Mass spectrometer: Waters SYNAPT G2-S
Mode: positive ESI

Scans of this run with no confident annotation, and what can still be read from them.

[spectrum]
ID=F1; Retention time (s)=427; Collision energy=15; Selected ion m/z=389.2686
353.2448  100 <C24H33O2+ (loss of 2 H2O)>;
143.0860  73 <C11H11+>;
307.2427  52 <C23H31+ (loss of CH6O4)>;
199.1470  49 <C15H19+>;
147.1180  46 <C11H15+>;
197.1311  39 <C15H17+>;
183.1191  38;
145.1003  38 <C11H13+>;
225.1255  34;
131.0859  32 <C10H11+>;
247.1698  30 <C16H23O2+>;
167.0883  28;
335.2373  28 <C24H31O+ (loss of 3 H2O)>;
317.2255  27 <C24H29+ (loss of H8O4)>;
119.0842  27;
239.1775  26;
317.2310  25;
105.0701  24 <C8H9+>
Interpretation: [M+H-H2O]+ of C24H38O5, probably 3-alpha-7-beta-12-keto, CC(CCC(=O)O)C1CCC2C3C(O)CC4CC(O)CCC4(C)C3CC(=O)C12C. Likely class: Steroids and steroid derivatives.
Possible structures (probability): 0.74 3-alpha-7-beta-12-keto, CC(CCC(=O)O)C1CCC2C3C(O)CC4CC(O)CCC4(C)C3CC(=O)C12C as [M+H-H2O]+ | 0.15 3alpha-Hydroxy-12-oxo-5beta-chol-7-en-24-oic Acid, CC(CCC(=O)O)C1CCC2C3=CCC4CC(O)CCC4(C)C3CC(=O)C21C as [M+H]+ | 0.11 other

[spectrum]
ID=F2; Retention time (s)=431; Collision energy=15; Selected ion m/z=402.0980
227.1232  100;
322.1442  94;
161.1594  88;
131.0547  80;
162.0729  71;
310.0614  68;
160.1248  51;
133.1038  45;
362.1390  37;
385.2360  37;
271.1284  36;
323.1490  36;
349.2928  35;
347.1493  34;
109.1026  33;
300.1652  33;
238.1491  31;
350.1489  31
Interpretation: The ion is C18H21NNaO6S+. This ion alone may not settle the call. Much of the strong signal is not assigned to this ion.

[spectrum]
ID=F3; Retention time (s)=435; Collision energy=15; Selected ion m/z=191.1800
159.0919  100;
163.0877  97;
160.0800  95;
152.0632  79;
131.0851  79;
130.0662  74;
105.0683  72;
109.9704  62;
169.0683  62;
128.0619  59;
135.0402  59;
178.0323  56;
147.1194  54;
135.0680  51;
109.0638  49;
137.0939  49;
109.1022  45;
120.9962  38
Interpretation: Low-mass fragments fit 109.1022 C8H13+. No formula scored well. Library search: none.
